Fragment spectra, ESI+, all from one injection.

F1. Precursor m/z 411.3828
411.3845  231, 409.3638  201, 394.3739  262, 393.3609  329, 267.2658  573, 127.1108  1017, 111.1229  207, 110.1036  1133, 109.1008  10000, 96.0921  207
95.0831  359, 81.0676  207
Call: Ion formula C26H51O3+; adduct and structure open. A better scan would help confirm this. Estimated probability 0.93. RT = 500 s.
Fragment ions: 109.1008: C8H13+; 127.1108: C8H15O+; 411.3845: precursor

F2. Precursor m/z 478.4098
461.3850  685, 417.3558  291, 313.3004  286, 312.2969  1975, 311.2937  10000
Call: Ion formula C26H56NO6+; adduct and structure open. Some main peaks are unassigned, so the spectrum may be mixed. RT = 489 s

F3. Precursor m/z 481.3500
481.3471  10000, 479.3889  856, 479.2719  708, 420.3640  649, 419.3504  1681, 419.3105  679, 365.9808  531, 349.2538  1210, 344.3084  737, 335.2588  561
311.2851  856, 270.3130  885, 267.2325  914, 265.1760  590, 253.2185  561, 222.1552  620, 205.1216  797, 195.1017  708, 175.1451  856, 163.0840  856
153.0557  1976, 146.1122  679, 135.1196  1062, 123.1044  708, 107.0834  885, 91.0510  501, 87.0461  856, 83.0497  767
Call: Ion formula probably C26H50NaO6+. Another ion of the same compound would help confirm this. RT = 504 s

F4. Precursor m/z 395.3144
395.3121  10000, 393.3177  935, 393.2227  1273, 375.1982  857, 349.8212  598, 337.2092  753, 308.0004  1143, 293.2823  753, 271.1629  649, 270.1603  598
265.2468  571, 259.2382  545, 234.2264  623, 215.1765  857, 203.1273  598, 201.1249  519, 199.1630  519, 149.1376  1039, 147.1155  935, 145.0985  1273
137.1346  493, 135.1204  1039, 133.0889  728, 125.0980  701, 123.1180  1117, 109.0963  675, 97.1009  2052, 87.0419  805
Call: Ion formula probably C24H43O4+. RT = 492 s

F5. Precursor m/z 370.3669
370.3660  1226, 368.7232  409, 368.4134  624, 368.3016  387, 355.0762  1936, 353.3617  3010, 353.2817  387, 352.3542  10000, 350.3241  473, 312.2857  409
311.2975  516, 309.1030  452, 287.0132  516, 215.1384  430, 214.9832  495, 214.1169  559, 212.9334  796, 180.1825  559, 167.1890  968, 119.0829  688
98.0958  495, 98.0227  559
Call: Ion formula C23H48NO2+; adduct and structure open. RT = 494 s

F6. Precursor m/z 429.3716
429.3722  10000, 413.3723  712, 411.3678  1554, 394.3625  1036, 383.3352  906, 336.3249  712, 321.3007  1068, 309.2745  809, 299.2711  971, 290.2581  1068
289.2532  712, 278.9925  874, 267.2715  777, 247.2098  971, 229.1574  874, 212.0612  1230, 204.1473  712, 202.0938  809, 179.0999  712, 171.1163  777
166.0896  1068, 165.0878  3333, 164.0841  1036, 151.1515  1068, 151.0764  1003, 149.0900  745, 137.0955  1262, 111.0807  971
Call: Ion formula probably C29H49O2+. RT = 494 s

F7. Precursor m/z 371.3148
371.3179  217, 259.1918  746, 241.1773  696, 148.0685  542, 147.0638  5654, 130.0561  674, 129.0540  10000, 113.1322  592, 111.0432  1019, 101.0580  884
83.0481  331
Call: Ion formula C22H43O4+; adduct and structure open. A better scan would help confirm this. Estimated probability 0.97. RT = 498 s.
Fragment ions: 111.0432: C6H7O2+; 113.1322: C8H17+; 129.0540: C6H9O3+; 147.0638: C6H11O4+; 371.3179: precursor

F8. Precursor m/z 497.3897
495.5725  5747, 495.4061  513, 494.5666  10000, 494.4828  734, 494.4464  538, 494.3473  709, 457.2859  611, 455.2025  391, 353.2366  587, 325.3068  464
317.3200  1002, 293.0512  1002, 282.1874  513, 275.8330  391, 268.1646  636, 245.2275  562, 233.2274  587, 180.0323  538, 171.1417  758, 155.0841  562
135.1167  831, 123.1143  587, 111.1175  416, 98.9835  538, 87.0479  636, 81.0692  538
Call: Low-mass fragments fit 135.1167 C10H15+, 81.0692 C6H9+. No confident formula. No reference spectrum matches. RT = 485 s

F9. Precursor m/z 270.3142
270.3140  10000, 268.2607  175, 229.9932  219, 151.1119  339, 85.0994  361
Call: Ion formula probably C18H40N+. A better scan would help confirm this. RT = 493 s

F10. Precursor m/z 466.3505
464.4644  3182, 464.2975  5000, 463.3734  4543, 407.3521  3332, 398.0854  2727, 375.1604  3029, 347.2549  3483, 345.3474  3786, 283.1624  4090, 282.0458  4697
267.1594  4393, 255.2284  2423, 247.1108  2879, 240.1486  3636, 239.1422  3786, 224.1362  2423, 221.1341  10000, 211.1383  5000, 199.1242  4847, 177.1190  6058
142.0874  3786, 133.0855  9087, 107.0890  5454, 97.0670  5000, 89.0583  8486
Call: Ion formula probably C27H48NO5+. A better scan would help confirm this. RT = 495 s

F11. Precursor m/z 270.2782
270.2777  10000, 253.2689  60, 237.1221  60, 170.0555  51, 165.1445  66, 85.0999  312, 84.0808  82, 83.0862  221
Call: Ion formula C17H36NO+; adduct and structure open. A better scan would help confirm this. Estimated probability 0.97. RT = 486 s.
Structure candidates for C17H35NO [M+H]+, most likely first: 1-deoxymethyl-3-dehydrosphinganine, CCCCCCCCCCCCCCCC(=O)CN, p=0.20; none of these, p=0.80
Fragment ions: 83.0862: C6H11+; 84.0808: C5H10N+; 85.0999: C6H13+; 270.2777: precursor

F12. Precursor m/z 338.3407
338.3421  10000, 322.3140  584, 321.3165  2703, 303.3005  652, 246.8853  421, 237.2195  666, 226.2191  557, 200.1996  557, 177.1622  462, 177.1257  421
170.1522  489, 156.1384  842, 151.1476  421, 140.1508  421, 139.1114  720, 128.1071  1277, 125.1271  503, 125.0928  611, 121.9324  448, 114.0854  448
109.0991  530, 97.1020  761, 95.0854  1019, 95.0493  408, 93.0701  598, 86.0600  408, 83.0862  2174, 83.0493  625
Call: Ion formula C22H44NO+; adduct and structure open. RT = 499 s

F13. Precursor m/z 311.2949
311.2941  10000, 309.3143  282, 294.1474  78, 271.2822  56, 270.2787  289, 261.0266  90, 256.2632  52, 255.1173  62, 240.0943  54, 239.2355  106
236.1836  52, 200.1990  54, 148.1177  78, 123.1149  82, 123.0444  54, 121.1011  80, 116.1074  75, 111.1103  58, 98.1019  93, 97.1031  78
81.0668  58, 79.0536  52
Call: Ion formula probably C20H39O2+. A better scan would help confirm this. RT = 485 s

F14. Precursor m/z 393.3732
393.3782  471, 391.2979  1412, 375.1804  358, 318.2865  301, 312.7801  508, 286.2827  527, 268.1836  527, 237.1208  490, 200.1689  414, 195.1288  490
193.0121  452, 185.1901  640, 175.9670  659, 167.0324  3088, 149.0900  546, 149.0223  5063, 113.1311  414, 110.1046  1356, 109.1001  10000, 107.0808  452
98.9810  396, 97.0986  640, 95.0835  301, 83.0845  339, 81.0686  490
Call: Ion formula probably C26H49O2+. A better scan would help confirm this. RT = 501 s

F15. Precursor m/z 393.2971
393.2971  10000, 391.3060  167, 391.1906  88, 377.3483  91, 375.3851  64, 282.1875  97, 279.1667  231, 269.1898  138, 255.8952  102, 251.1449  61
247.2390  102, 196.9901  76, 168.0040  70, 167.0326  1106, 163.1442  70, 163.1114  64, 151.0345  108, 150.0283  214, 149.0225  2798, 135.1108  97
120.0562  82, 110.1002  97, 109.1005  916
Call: Ion formula probably C22H42NaO4+. RT = 499 s

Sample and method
Species: Homo sapiens
Mass spectrometer: maXis
Study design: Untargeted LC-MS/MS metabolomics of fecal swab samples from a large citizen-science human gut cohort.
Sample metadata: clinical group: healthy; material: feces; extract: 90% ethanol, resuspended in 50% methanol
Project: AmericanGut3K dataset
